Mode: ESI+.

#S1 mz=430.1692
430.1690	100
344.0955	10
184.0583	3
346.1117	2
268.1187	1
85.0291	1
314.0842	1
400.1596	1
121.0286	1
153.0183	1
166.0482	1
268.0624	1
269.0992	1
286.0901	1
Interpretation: Formula candidates: C17H29NNaO10+, score 0.12. Low-mass fragments fit 85.0291 C4H5O2+. Energy setting: 27.5.

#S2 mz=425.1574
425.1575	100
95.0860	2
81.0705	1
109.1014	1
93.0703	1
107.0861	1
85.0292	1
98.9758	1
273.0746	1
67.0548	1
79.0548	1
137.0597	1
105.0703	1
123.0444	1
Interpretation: Tentative composition C22H26NaO7+. (p = 0.83). Energy setting: 27.5.
Peak assignments: 67.0548 C5H7+ | 79.0548 C6H7+ | 81.0705 C6H9+ | 85.0292 C4H5O2+ | 93.0703 C7H9+ | 95.0860 C7H11+ | 105.0703 C8H9+ | 107.0861 C8H11+ | 109.1014 C8H13+ | 123.0444 C7H7O2+ | 137.0597 C8H9O2+ | 273.0746 C13H14NaO5+ (loss of C9H12O2) | 425.1575 precursor

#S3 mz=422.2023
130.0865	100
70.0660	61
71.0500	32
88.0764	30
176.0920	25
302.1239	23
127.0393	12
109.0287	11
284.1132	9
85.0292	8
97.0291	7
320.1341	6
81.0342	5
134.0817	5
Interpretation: Tentative composition C18H32NO10+. (p = 0.61). Energy setting: 27.5.
Peak assignments: 70.0660 C4H8N+ | 71.0500 C4H7O+ | 81.0342 C5H5O+ | 85.0292 C4H5O2+ | 88.0764 C4H10NO+ | 97.0291 C5H5O2+ | 109.0287 C6H5O2+ | 127.0393 C6H7O3+ | 130.0865 C6H12NO2+ | 134.0817 C5H12NO3+ | 176.0920 C7H14NO4+ | 302.1239 C13H20NO7+ (loss of C5H12O3) | 320.1341 C13H22NO8+ (loss of C5H10O2)

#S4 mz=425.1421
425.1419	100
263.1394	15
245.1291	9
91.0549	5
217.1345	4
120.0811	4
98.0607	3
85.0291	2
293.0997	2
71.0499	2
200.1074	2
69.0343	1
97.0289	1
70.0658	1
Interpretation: Losses from the precursor: C5H8O4 to 293.0997. Low-mass fragments fit 120.0811 C8H10N+, 98.0607 C5H8NO+, 97.0289 C5H5O2+, 91.0549 C7H7+, 85.0291 C4H5O2+, 71.0499 C4H7O+, 70.0658 C4H8N+. Possible markers: 120.0811 (phenylalanine immonium), 91.0549 (benzyl or tropylium). Energy setting: 27.5.

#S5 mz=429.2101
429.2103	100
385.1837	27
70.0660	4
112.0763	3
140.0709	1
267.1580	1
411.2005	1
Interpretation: Low-mass fragments fit 140.0709 C7H10NO2+, 112.0763 C6H10NO+. Energy setting: 27.5.

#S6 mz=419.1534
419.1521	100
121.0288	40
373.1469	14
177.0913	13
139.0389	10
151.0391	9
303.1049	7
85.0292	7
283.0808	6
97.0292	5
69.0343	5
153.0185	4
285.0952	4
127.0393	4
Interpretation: Formula candidates: C16H28NaO11+, score 0.27; C22H27O6S+, score 0.09. Low-mass fragments fit 139.0389 C7H7O3+, 127.0393 C6H7O3+, 97.0292 C5H5O2+, 85.0292 C4H5O2+. Energy setting: 27.5.

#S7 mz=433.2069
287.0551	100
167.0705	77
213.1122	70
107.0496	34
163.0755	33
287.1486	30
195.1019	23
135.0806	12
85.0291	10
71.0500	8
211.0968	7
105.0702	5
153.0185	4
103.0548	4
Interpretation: Tentative composition C20H33O10+. (p = 0.54). Energy setting: 27.5.
Peak assignments: 71.0500 C4H7O+ | 85.0291 C4H5O2+ | 103.0548 C8H7+ | 105.0702 C8H9+ | 107.0496 C7H7O+ | 135.0806 C9H11O+ | 153.0185 C7H5O4+ | 163.0755 C10H11O2+ | 167.0705 C9H11O3+ | 195.1019 C11H15O3+ | 211.0968 C11H15O4+ | 213.1122 C11H17O4+ | 287.1486 C14H23O6+ (loss of C6H10O4)

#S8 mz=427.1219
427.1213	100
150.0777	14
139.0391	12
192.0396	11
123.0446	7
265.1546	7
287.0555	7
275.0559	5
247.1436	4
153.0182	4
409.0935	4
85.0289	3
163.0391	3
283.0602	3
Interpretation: Likely calcium adduct ion: CaC17H27N2O6S+. (p = 0.56). Energy setting: 27.5.

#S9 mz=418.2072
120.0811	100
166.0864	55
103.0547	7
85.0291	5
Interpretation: Formula candidates: C19H32NO9+, score 0.85. Top candidate: [M+NH4]+ of C19H28O9. If C19H32NO9+: main product ions: 166.0864 C9H12NO2+, 103.0547 C8H7+, 85.0291 C4H5O2+. Energy setting: 27.5.

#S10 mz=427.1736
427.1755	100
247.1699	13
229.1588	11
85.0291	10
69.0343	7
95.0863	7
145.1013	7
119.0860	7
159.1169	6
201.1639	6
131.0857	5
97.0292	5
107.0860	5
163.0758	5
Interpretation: Formula candidates: C17H32O10P+, score 0.49; C24H27O7+, score 0.21. Low-mass fragments fit 159.1169 C12H15+, 145.1013 C11H13+, 131.0857 C10H11+, 119.0860 C9H11+, 107.0860 C8H11+, 97.0292 C5H5O2+, 95.0863 C7H11+, 85.0291 C4H5O2+. Energy setting: 27.5.

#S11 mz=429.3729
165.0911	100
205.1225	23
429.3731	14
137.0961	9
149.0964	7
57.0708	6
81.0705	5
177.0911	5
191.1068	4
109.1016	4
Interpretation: Likely formula C29H48O2 ([M+H]+, ion C29H49O2+). Likely class: Prenol lipids. (p = 0.71). Energy setting: 27.5.
Structure candidates, most likely first: 0.15 Cc1c(C)c2c(c(C)c1O)CCC(C)(C=CCC(C)CCCC(C)CCCC(C)C)O2 as [M+H]+ | 0.06 Cc1c(C)c2c(c(C)c1O)CCC(C)(CCCC(C)CCCC(C)CCCC(C)(C)O)O2 as [M+H-H2O]+ | 0.03 Cc1c(C)c2c(c(C)c1O)CCC(C)(CCCC(C)CC(O)CC(C)CCCC(C)C)O2 as [M+H-H2O]+ | 0.76 something else
Peak assignments: 57.0708 C4H9+ | 81.0705 C6H9+ | 109.1016 C8H13+ | 137.0961 C9H13O+ | 149.0964 C10H13O+ | 165.0911 C10H13O2+ | 177.0911 C11H13O2+ | 191.1068 C12H15O2+ | 205.1225 C13H17O2+ | 429.3731 precursor

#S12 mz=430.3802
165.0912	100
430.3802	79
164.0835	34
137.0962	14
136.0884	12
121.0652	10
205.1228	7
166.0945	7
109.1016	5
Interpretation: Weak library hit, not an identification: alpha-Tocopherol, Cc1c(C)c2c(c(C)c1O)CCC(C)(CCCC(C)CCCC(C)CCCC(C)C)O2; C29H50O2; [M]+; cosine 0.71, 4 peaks. Low-mass fragments fit 137.0962 C9H13O+, 121.0652 C8H9O+, 109.1016 C8H13+. Energy setting: 27.5.

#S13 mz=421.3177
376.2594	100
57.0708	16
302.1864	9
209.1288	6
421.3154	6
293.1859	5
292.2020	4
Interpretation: Tentative composition C23H41N4O3+. (p = 0.67). Energy setting: 27.5.
Peak assignments: 57.0708 C4H9+ | 209.1288 C11H17N2O2+ | 292.2020 C16H26N3O2+ (loss of C7H15NO) | 293.1859 C16H25N2O3+ (loss of C7H16N2) | 376.2594 C21H34N3O3+ (loss of C2H7N) | 421.3154 precursor

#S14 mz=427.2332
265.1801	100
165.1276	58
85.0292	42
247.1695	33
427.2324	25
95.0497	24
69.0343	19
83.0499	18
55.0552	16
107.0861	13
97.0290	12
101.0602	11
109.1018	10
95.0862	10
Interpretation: Likely formula C22H34O8 ([M+H]+, ion C22H35O8+). (p = 0.75). Energy setting: 27.5.
Peak assignments: 55.0552 C4H7+ | 69.0343 C4H5O+ | 83.0499 C5H7O+ | 85.0292 C4H5O2+ | 95.0497 C6H7O+ | 95.0862 C7H11+ | 97.0290 C5H5O2+ | 101.0602 C5H9O2+ | 107.0861 C8H11+ | 109.1018 C8H13+ | 165.1276 C11H17O+ | 247.1695 C16H23O2+ (loss of C6H12O6) | 265.1801 C16H25O3+ (loss of C6H10O5) | 427.2324 precursor

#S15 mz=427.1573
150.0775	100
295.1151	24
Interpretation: Tentatively CC(O)C(NC(=O)N(C)c1ncnc2c1ncn2C1OC(CO)C(O)C1O)C(=O)O (C16H22N6O8, [M+H]+). Likely class: Purine nucleosides. (p = 0.51). Energy setting: 27.5.
Structure candidates for C16H22N6O8 [M+H]+, most likely first: 0.51 CC(O)C(NC(=O)N(C)c1ncnc2c1ncn2C1OC(CO)C(O)C1O)C(=O)O | 0.49 something else
Peak assignments: 150.0775 C6H8N5+ | 295.1151 C11H15N6O4+ (loss of C5H8O4)

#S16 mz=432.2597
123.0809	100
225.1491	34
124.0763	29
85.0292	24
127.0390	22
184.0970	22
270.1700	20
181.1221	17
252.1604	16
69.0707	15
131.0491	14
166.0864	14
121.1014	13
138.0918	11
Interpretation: Tentative composition C21H38NO8+. (p = 0.63). Energy setting: 27.5.
Peak assignments: 69.0707 C5H9+ | 85.0292 C4H5O2+ | 121.1014 C9H13+ | 123.0809 C8H11O+ | 124.0763 C7H10NO+ | 127.0390 C6H7O3+ | 131.0491 C9H7O+ | 138.0918 C8H12NO+ | 166.0864 C9H12NO2+ | 181.1221 C11H17O2+ | 184.0970 C9H14NO3+ | 225.1491 C13H21O3+ | 252.1604 C14H22NO3+ (loss of C7H16O5) | 270.1700 C14H24NO4+ (loss of C7H14O4)

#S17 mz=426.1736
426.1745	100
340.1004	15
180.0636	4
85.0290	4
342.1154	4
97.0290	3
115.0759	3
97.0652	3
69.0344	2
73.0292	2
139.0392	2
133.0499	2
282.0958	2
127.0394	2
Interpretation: Formula candidates: C18H29NNaO9+, score 0.27. Low-mass fragments fit 139.0392 C7H7O3+, 133.0499 C5H9O4+, 127.0394 C6H7O3+, 115.0759 C6H11O2+, 97.0652 C6H9O+, 97.0290 C5H5O2+, 85.0290 C4H5O2+, 73.0292 C3H5O2+. Energy setting: 27.5.

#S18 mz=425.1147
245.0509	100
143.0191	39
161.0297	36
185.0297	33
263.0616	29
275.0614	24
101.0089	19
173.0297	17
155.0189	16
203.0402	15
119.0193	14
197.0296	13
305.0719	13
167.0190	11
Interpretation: Formula candidates: C20H22N2NaO5S+, score 0.11. Losses from the precursor: C6H10O5 to 263.0616, C6H12O6 to 245.0509, C12H20O10 to 101.0089. Energy setting: 27.5.

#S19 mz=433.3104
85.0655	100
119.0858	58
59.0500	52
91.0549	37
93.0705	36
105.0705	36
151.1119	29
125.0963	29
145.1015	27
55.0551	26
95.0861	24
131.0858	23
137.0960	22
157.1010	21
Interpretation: Tentative composition C30H41O2+. Likely class: Prenol lipids. (p = 0.81). Energy setting: 27.5.
Structure candidates for C30H42O3 [M+H-H2O]+, most likely first: 0.06 CC(C=CC=C(C)C=CC1=C(C)CC(O)CC1(C)C)=CC=CC=C(C)C=CC(=O)C(C)(C)O | 0.05 CC(C=CC=C(C)C=CC12OC1(C)CC(O)CC2(C)C)=CC=CC=C(C)C=CC=C(C)CO (in silico) | 0.89 something else
Peak assignments: 55.0551 C4H7+ | 59.0500 C3H7O+ | 85.0655 C5H9O+ | 91.0549 C7H7+ | 93.0705 C7H9+ | 95.0861 C7H11+ | 105.0705 C8H9+ | 119.0858 C9H11+ | 125.0963 C8H13O+ | 131.0858 C10H11+ | 137.0960 C9H13O+ | 145.1015 C11H13+ | 151.1119 C10H15O+ | 157.1010 C12H13+

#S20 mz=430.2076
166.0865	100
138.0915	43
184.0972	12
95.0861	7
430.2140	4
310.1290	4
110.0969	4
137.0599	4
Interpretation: Formula candidates: C20H32NO9+, score 0.87. Top candidate: [M+NH4]+ of C20H28O9. If C20H32NO9+: fragments: 310.1290 C15H20NO6+, 184.0972 C9H14NO3+, 166.0865 C9H12NO2+, 137.0599 C8H9O2+, 95.0861 C7H11+. Energy setting: 27.5.

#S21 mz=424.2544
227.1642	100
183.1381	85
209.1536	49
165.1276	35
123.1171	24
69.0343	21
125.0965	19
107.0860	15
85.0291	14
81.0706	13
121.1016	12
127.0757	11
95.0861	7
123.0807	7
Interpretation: Tentative composition C19H38NO9+. (p = 0.59). Energy setting: 27.5.
Structure candidates for C19H34O9 [M+NH4]+, most likely first: 0.21 CC1CCC2(O1)C(C)(O)CC(O)C(OC1OC(CO)C(O)C(O)C1O)C2(C)C | 0.79 something else
Peak assignments: 69.0343 C4H5O+ | 81.0706 C6H9+ | 85.0291 C4H5O2+ | 95.0861 C7H11+ | 107.0860 C8H11+ | 121.1016 C9H13+ | 123.0807 C8H11O+ | 123.1171 C9H15+ | 125.0965 C8H13O+ | 127.0757 C7H11O2+ | 165.1276 C11H17O+ | 183.1381 C11H19O2+ | 209.1536 C13H21O2+ | 227.1642 C13H23O3+ (loss of C6H15NO6)

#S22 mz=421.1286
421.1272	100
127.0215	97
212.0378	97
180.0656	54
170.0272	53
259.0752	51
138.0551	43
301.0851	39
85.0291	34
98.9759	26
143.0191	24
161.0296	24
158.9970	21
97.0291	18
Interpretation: Losses from the precursor: C6H10O5 to 259.0752. Low-mass fragments fit 138.0551 C7H8NO2+, 97.0291 C5H5O2+, 85.0291 C4H5O2+. Energy setting: 27.5.

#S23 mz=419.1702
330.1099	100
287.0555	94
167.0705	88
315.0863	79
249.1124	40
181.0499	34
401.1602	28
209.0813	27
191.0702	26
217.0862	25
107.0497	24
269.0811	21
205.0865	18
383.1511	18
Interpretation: [M+H]+ of C22H26O8; probably syringaresinol, COc1cc(C2OCC3C(c4cc(OC)c(O)c(OC)c4)OCC23)cc(OC)c1O or a near isomer. (p = 0.76). Energy setting: 27.5.
Structure candidates for C22H26O8 [M+H]+, most likely first: 0.48 syringaresinol, COc1cc(C2OCC3C(c4cc(OC)c(O)c(OC)c4)OCC23)cc(OC)c1O | 0.52 something else
Peak assignments: 107.0497 C7H7O+ | 167.0705 C9H11O3+ | 181.0499 C9H9O4+ | 191.0702 C11H11O3+ | 205.0865 C12H13O3+ | 209.0813 C11H13O4+ | 217.0862 C13H13O3+ | 249.1124 C14H17O4+ (loss of C8H10O4) | 269.0811 C16H13O4+ (loss of C6H14O4) | 287.0555 C15H11O6+ (loss of C7H16O2) | 315.0863 C17H15O6+ (loss of C5H12O2) | 330.1099 C18H18O6+• | 383.1511 C22H23O6+ (loss of 2 H2O) | 401.1602 C22H25O7+ (loss of H2O)

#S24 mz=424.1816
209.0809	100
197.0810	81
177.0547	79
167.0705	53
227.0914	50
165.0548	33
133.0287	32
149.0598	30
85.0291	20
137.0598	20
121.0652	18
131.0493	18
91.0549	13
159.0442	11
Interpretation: Likely formula C17H26O11 ([M+NH4]+, ion C17H30NO11+). (p = 0.97). Energy setting: 27.5.
Structure candidates for C17H26O11 [M+NH4]+, most likely first: 0.10 COc1cc(C(O)C(O)CO)cc(OC)c1OC1OC(CO)C(O)C(O)C1O | 0.90 something else
Peak assignments: 85.0291 C4H5O2+ | 91.0549 C7H7+ | 121.0652 C8H9O+ | 131.0493 C9H7O+ | 133.0287 C8H5O2+ | 137.0598 C8H9O2+ | 149.0598 C9H9O2+ | 159.0442 C10H7O2+ | 165.0548 C9H9O3+ | 167.0705 C9H11O3+ | 177.0547 C10H9O3+ | 197.0810 C10H13O4+ | 209.0809 C11H13O4+ | 227.0914 C11H15O5+ (loss of C6H15NO6)

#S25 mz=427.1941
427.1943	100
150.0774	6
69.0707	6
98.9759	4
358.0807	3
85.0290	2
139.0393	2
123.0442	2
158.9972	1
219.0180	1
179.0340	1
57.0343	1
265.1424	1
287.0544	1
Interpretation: Losses from the precursor: C6H10O5 to 265.1424. Low-mass fragments fit 150.0774 C6H8N5+, 139.0393 C7H7O3+, 123.0442 C7H7O2+, 85.0290 C4H5O2+. Energy setting: 27.5.

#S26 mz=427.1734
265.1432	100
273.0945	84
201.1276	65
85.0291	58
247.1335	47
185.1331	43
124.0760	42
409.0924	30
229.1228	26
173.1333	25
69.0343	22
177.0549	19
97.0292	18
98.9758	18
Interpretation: Low-mass fragments fit 173.1333 C13H17+, 124.0760 C7H10NO+, 97.0292 C5H5O2+, 85.0291 C4H5O2+, 69.0343 C4H5O+. Energy setting: 27.5.

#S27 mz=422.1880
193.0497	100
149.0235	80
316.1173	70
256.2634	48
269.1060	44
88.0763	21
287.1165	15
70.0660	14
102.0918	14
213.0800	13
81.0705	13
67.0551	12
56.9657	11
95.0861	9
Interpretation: Low-mass fragments fit 102.0918 C5H12NO+, 95.0861 C7H11+, 88.0763 C4H10NO+, 81.0705 C6H9+. Energy setting: 27.5.

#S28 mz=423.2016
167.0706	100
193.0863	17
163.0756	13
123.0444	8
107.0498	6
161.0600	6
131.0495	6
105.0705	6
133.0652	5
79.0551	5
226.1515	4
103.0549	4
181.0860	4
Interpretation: Tentatively 5,5'-Dimethoxysecoisolariciresinol, COc1cc(CC(CO)C(CO)Cc2cc(OC)c(O)c(OC)c2)cc(OC)c1O (C22H30O8, [M+H]+). Likely class: Dibenzylbutane lignans. (p = 0.55). Energy setting: 27.5.
Structure candidates for C22H30O8 [M+H]+, most likely first: 0.55 5,5'-Dimethoxysecoisolariciresinol, COc1cc(CC(CO)C(CO)Cc2cc(OC)c(O)c(OC)c2)cc(OC)c1O | 0.04 COc1cc(CC(O)C(O)CC(O)CCc2cc(OC)c(O)c(OC)c2)ccc1O | 0.41 something else
Peak assignments: 79.0551 C6H7+ | 103.0549 C8H7+ | 105.0705 C8H9+ | 107.0498 C7H7O+ | 123.0444 C7H7O2+ | 131.0495 C9H7O+ | 133.0652 C9H9O+ | 161.0600 C10H9O2+ | 163.0756 C10H11O2+ | 167.0706 C9H11O3+ | 181.0860 C10H13O3+ | 193.0863 C11H13O3+

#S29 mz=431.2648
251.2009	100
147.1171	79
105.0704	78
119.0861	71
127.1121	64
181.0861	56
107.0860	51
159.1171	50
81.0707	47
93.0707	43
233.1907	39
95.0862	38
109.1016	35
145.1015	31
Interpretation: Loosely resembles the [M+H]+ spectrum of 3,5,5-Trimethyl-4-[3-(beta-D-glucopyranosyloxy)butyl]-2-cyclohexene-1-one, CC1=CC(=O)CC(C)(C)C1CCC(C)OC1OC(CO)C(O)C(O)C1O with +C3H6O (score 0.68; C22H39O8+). Formula candidates: C22H39O8+, score 0.56. Top candidate: [M+H]+ of C22H38O8. If C22H39O8+: fragment formulas: 251.2009 C16H27O2+, 233.1907 C16H25O+, 181.0861 C10H13O3+, 159.1171 C12H15+, 147.1171 C11H15+, 145.1015 C11H13+, 127.1121 C8H15O+, 119.0861 C9H11+, 109.1016 C8H13+, 107.0860 C8H11+, 105.0704 C8H9+, 95.0862 C7H11+, 93.0707 C7H9+, 81.0707 C6H9+. Losses from the precursor: C6H12O6 to 251.2009. Energy setting: 27.5.

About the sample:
Species named by the depositors: Camellia sinensis
Mass spectrometer: Q Exactive
Project: Reference metabolome of Camellia sinensis, several tissues, redundant spectra removed
